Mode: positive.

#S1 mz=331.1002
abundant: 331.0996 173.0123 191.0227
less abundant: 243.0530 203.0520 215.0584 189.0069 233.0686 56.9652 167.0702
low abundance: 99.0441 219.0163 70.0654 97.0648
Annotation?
By mass alone: 99.0441 C5H7O2+, 97.0648 C6H9O+, 70.0654 C4H8N+. Elutes at 0.4 min.

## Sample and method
MS platform: Q Exactive
Run type: blank
Method: C18 RP-UHPLC Q Exactive positive
Data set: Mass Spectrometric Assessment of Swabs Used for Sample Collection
Tags: Swab, metabolomics, GNPS, feces
Accession: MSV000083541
